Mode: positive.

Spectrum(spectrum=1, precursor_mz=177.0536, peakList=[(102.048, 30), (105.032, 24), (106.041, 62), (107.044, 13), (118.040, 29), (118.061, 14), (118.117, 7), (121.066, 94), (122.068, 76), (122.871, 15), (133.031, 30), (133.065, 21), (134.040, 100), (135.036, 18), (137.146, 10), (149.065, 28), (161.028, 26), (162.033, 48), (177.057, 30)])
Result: Neutral losses: CO2 to 133.065. The ion is C10H9O3+. tR 4.1 min.

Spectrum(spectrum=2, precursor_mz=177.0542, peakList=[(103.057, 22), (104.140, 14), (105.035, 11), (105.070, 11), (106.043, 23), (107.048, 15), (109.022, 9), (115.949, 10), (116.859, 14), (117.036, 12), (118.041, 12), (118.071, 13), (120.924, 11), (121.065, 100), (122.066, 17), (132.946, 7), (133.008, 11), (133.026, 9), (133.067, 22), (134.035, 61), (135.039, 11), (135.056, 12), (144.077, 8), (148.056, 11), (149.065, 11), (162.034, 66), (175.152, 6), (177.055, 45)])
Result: Neutral losses: CO2 to 133.067. C10H9O3+; most likely C10H8O3 as [M+H]+. No structure assigned. Much of the strong signal is not assigned to this ion. tR 4.1 min.

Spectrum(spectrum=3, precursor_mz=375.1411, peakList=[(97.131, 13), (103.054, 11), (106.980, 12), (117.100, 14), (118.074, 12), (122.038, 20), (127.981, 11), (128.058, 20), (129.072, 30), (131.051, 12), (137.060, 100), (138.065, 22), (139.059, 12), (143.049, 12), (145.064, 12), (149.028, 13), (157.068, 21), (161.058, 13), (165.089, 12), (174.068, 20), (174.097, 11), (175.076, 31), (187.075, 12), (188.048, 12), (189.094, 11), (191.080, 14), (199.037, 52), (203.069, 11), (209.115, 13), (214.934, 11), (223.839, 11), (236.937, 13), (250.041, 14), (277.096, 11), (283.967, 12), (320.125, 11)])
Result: Fragments: 199.037 C12H7O3+, 175.076 C11H11O2+, 137.060 C8H9O2+, 129.072 C10H9+. C20H23O7+; most likely C20H22O7 as [M+H]+. No structure assigned. tR 4.1 min.
Structure candidates for C20H22O7 [M+H]+, most likely first: Nortrachelogenin, COc1cc(CC2COC(=O)C2(O)Cc2ccc(O)c(OC)c2)ccc1O, p=7%; Hydroxymatairesinol, COc1cc(CC2C(=O)OCC2C(O)c2ccc(O)c(OC)c2)ccc1O, p=4%; not listed, p=89%

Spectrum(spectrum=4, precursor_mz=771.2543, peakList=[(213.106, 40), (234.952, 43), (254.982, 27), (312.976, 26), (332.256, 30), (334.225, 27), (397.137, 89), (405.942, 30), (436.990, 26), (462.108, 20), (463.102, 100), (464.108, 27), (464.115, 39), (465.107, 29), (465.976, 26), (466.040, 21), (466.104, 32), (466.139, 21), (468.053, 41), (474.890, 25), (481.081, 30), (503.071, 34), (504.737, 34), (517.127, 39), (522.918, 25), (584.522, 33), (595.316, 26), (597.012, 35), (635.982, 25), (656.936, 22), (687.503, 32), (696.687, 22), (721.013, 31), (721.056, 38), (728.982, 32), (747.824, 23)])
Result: The ion is C40H44NaO14+. Another ion of the same compound would help confirm this. tR 4.1 min.

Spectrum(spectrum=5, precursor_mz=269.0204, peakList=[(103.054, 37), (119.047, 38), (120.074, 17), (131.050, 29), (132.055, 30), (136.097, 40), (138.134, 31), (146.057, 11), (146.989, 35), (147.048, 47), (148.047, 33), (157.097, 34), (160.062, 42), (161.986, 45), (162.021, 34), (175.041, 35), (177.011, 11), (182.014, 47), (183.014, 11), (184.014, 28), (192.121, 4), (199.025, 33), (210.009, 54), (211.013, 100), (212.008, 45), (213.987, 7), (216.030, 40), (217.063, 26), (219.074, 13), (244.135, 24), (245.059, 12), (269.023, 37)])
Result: Tentative composition C12H10ClO5+. Much of the strong signal is not assigned to this ion. tR 4.2 min.

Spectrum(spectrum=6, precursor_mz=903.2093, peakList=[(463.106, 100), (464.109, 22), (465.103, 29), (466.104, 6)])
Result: Tentatively Cc1cc(=O)oc2cc(OCC(=O)N3CC4CC(C3)c3cccc(=O)n3C4)c(Cl)cc12 or a related isomer (C23H21ClN2O5, [2M+Na]+). Another ion of the same compound would help confirm this. tR 4.2 min.

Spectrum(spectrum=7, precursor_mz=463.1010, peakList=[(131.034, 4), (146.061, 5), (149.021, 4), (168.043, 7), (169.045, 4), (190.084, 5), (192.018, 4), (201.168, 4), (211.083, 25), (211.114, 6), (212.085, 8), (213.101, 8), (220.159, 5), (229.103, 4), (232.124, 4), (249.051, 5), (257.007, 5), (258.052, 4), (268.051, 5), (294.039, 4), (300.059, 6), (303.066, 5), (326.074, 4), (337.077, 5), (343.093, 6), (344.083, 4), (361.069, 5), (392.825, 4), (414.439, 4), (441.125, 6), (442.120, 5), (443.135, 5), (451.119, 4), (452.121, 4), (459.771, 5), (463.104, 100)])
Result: [M+Na]+ of C23H21ClN2O5; probably Cc1cc(=O)oc2cc(OCC(=O)N3CC4CC(C3)c3cccc(=O)n3C4)c(Cl)cc12 or a near isomer. Likely class: Lupin alkaloids. Another ion of the same compound would help confirm this. tR 4.2 min.

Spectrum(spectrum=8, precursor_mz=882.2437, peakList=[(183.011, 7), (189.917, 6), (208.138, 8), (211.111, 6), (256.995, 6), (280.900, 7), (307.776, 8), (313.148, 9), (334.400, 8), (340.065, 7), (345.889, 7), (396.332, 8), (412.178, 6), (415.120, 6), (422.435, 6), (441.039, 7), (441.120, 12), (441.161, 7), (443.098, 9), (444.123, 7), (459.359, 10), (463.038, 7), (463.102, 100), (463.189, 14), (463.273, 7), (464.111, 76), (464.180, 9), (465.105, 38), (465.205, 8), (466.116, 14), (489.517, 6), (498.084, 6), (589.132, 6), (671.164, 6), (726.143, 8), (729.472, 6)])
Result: Tentative composition C42H44NO20+. tR 4.2 min.

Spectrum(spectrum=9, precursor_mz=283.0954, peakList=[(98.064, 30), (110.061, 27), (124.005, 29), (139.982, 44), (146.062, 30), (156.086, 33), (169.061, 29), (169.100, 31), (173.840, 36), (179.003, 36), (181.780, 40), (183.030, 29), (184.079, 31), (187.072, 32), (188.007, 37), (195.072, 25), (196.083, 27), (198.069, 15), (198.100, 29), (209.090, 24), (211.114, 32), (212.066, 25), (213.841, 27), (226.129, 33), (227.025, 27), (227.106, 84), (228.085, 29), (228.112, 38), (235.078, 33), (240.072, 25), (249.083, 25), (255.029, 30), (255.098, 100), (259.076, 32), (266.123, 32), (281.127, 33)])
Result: Tentative composition C17H15O4+. This scan alone may not settle the call. Much of the strong signal is not assigned to this ion. tR 4.9 min.

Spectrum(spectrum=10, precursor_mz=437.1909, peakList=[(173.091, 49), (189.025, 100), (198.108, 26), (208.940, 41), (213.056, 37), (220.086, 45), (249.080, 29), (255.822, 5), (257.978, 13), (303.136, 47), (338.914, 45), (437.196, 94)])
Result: Tentative composition C24H30NaO6+. This scan alone may not settle the call. Much of the strong signal is not assigned to this ion. tR 5.3 min.

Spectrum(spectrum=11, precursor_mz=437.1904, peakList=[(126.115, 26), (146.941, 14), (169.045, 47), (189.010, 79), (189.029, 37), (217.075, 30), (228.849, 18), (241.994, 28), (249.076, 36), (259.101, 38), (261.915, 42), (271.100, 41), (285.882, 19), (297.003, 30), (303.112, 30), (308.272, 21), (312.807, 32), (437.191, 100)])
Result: Tentative composition C24H30NaO6+. This scan alone may not settle the call. Much of the strong signal is not assigned to this ion. tR 5.3 min.

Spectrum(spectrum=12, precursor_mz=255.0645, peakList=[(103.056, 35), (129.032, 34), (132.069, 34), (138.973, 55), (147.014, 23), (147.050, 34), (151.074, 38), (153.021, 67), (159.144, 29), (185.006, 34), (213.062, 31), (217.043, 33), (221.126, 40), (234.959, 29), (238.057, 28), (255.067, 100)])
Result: Tentative composition C15H11O4+. Much of the strong signal is not assigned to this ion. tR 5.3 min.

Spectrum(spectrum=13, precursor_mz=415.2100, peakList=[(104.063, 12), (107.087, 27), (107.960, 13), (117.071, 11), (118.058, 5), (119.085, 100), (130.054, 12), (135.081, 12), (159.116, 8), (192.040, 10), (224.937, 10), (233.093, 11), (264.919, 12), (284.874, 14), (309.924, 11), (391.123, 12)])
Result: Tentative composition C24H31O6+. This scan alone may not settle the call. tR 5.3 min.
Structure candidates, most likely first: COCC(Cc1ccc(OC)c(OC)c1)C(COC)Cc1cc(OC)c2c(c1)OCO2 as [M+H-H2O]+, p=30%; Dimethyldibenzylidene sorbitol, Cc1ccc(C2OC3COC(c4ccc(C)c(C)c4)OC3C(C(O)CO)O2)cc1C as [M+H]+, p=14%; not listed, p=56%

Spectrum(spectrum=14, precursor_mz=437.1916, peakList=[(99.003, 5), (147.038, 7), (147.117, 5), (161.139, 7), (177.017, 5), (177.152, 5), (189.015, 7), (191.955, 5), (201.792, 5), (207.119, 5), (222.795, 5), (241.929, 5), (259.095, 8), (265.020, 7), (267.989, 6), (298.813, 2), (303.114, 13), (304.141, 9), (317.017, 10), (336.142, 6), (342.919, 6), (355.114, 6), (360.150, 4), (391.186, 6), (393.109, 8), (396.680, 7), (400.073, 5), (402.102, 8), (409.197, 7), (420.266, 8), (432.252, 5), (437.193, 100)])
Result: Neutral losses: CO to 409.197, CH2O2 to 391.186. Tentative composition C24H30NaO6+. This scan alone may not settle the call. tR 5.3 min.

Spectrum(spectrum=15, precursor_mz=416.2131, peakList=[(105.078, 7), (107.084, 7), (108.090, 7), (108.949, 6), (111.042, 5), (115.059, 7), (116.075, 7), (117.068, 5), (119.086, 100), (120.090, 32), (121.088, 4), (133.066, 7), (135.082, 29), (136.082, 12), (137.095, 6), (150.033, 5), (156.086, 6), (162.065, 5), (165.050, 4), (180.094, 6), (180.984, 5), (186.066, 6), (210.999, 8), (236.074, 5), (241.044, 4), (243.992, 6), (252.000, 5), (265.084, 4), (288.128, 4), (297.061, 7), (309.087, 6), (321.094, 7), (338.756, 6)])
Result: Tentative composition C22H32NaO6+. The selected precursor is its M+1 isotope peak. tR 5.4 min.

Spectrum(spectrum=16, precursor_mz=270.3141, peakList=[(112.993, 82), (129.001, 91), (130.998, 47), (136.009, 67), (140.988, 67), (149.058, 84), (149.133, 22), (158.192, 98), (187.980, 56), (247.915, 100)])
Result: The ion is C18H40N+. This scan alone may not settle the call. Much of the strong signal is not assigned to this ion. tR 5.4 min.

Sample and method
Acquired on: maXis
Preparation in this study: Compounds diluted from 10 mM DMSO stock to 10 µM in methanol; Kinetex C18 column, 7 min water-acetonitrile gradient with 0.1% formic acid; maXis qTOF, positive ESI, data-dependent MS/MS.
This injection: run type: standard; method: Bruker maXis qTOF, positive ESI, C18 reversed phase LC-MS/MS; material: natural product library compound MLS000876964
Study: NIH Natural Products Library
